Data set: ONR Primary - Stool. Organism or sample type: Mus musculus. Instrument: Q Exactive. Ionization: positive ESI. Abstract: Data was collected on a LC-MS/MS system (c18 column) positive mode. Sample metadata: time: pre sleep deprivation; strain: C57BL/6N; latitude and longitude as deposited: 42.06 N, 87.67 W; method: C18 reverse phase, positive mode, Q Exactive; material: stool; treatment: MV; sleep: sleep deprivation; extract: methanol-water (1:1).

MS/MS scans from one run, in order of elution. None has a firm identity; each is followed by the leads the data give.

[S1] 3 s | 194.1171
[58.0655] 174 = C3H8N+ | [107.0492] 27 = C7H7O+ loss of C4H9NO | [135.0437] 539 = C8H7O2+ loss of C3H9N | [194.1171] 999 = precursor
What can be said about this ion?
[M]+ of C11H16NO2; a weak lead is (4-carboxyphenyl)methyl-trimethylazanium, C[N+](C)(C)Cc1ccc(C(=O)O)cc1 or something close to it.
Structure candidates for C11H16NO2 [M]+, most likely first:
- 0.35 (4-carboxyphenyl)methyl-trimethylazanium, C[N+](C)(C)Cc1ccc(C(=O)O)cc1
- 0.06 (3-carboxyphenyl)methyl-trimethylazanium, C[N+](C)(C)Cc1cccc(C(=O)O)c1
- 0.59 none of these

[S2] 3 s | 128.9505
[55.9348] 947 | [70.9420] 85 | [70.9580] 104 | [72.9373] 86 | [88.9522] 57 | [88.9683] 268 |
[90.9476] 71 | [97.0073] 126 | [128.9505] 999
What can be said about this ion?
Reads as inorganic or metal-containing ion.

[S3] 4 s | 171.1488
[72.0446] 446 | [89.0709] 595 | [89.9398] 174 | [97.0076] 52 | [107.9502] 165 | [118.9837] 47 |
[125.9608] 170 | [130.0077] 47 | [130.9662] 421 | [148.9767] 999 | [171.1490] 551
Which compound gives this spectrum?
Tentative composition C9H19N2O+. Much of the strong signal is not assigned to this ion.

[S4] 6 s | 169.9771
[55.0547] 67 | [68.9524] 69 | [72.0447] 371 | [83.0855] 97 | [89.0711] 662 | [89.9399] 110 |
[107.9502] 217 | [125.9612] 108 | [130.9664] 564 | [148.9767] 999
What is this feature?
Reads as inorganic or metal-containing ion.

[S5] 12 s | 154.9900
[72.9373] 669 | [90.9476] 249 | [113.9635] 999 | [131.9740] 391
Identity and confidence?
Reads as inorganic or metal-containing ion.

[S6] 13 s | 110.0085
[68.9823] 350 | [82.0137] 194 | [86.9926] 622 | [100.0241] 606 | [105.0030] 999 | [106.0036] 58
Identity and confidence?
Probably not a sample metabolite as such: magnesium adduct ion, MgC3H4NO2+.

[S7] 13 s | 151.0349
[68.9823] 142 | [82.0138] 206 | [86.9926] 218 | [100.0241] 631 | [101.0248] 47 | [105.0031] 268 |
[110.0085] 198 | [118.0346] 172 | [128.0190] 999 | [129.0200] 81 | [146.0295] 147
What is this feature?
Probably not a sample metabolite as such: magnesium adduct ion, MgC5H7N2O2+.

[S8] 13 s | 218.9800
[84.9596] 32 | [116.9881] 9 | [134.9985] 36 = C4H4N2NaS+ loss of C3O3 | [153.0092] 13 | [162.9934] 41 = C5H4N2NaOS+ loss of C2O2 | [172.9777] 37 |
[182.9613] 10 | [190.9883] 222 = C6H4N2NaO2S+ loss of CO | [191.9892] 31 | [200.9724] 178 | [201.9734] 26 | [218.9833] 999 = precursor
Which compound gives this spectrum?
Tentative composition C7H4N2NaO3S+.

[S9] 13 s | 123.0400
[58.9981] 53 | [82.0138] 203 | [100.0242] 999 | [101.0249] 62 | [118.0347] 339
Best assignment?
Probably not a sample metabolite as such: magnesium adduct ion, MgC4H7N2O+.

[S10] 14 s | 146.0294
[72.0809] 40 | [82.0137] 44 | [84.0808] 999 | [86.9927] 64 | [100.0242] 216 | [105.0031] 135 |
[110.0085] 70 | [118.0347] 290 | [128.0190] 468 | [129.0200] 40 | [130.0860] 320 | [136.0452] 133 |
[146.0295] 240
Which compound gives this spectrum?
Probably not a sample metabolite as such: magnesium adduct ion, MgC3H8NO4+.

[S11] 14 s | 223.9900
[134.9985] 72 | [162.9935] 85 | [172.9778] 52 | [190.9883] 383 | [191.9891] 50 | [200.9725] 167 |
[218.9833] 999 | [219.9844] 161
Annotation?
Reads as metal adduct ion.

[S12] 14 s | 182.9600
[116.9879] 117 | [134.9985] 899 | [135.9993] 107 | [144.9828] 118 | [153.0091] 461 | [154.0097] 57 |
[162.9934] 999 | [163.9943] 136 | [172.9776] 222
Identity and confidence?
Probably not a sample metabolite as such: calcium adduct ion, CaC6H2NO2Na+.

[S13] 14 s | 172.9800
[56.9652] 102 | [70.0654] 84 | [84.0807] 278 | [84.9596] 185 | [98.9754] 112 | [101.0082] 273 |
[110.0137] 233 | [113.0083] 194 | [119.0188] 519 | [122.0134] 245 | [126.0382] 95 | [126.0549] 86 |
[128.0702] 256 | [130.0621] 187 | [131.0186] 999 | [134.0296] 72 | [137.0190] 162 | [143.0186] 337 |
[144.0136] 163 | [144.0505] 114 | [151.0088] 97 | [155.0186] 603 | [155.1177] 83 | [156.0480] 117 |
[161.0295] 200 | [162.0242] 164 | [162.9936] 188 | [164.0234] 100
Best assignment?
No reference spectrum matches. Formula: undetermined.

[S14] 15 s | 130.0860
[84.0444] 615 = C4H6NO+ loss of C2H6O | [84.0807] 999 = C5H10N+ loss of CH2O2 | [130.0860] 300 = precursor
Annotation?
Tentatively Pipecolic acid, O=C(O)C1CCCCN1 (C6H11NO2, [M+H]+). Class: Carboxylic acids and derivatives.
Structure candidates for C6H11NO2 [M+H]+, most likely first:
- 0.70 Pipecolic acid, O=C(O)C1CCCCN1
- 0.30 none of these

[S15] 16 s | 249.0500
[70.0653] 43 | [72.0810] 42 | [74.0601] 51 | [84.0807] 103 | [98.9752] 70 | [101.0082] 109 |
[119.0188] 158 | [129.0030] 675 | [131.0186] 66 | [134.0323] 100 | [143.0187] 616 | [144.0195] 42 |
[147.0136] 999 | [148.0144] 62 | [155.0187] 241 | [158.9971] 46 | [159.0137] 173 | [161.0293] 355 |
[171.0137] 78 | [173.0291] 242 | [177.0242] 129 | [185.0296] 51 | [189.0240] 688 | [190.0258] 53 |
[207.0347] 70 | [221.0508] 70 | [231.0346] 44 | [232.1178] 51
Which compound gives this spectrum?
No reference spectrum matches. Formula: undetermined. By mass alone: 74.0601 C3H8NO+.

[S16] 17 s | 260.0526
[56.9649] 13 | [69.0336] 14 = C4H5O+ | [70.0653] 91 = C4H8N+ | [72.0808] 24 = C4H10N+ | [81.0335] 14 = C5H5O+ | [84.0441] 23 = C4H6NO+ |
[84.0807] 224 = C5H10N+ | [86.0599] 25 = C4H8NO+ | [86.0962] 49 = C5H12N+ | [97.0281] 16 = C5H5O2+ | [98.9753] 21 | [100.0754] 50 = C5H10NO+ |
[114.0548] 21 = C5H8NO2+ | [128.0700] 28 = C6H10NO2+ | [129.1018] 73 | [130.0495] 14 = C5H8NO3+ | [130.0861] 115 = C6H12NO2+ | [140.0013] 44 |
[144.1013] 19 | [146.0919] 57 | [147.1125] 107 | [158.0118] 64 | [176.0229] 19 | [184.0454] 18 |
[189.1230] 29 | [219.0358] 26 | [242.1149] 19 | [260.0524] 999 = precursor
What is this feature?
[M+K]+ of C8H15NO6; a weak lead is N-acetylglucosamine, CC(=O)NC1C(O)OC(CO)C(O)C1O or something close to it. Class: Organooxygen compounds. This ion alone may not settle the call.

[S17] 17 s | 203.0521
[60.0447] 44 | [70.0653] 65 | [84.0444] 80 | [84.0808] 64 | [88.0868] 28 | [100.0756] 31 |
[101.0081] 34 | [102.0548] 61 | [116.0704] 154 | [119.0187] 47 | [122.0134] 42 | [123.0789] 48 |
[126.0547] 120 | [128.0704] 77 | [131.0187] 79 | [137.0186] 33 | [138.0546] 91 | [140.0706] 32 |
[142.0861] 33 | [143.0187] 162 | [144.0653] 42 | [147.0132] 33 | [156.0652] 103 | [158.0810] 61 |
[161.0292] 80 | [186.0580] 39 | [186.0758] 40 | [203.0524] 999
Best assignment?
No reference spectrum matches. Formula: undetermined. By mass alone: 138.0546 C7H8NO2+, 126.0547 C6H8NO2+, 84.0444 C4H6NO+.

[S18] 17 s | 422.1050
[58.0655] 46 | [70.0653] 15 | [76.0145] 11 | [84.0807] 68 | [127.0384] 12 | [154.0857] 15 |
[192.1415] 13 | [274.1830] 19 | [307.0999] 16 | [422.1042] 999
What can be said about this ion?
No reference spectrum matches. Formula: undetermined. By mass alone: 84.0807 C5H10N+, 70.0653 C4H8N+, 58.0655 C3H8N+.

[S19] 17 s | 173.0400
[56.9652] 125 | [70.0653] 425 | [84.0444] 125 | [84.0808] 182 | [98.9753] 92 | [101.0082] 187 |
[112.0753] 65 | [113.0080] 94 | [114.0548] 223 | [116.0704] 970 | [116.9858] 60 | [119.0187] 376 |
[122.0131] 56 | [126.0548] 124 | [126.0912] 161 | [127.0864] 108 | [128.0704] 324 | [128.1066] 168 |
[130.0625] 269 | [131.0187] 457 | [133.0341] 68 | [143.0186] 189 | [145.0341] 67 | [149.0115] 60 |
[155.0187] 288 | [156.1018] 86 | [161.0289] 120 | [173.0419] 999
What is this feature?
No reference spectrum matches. Formula: undetermined. By mass alone: 70.0653 C4H8N+.
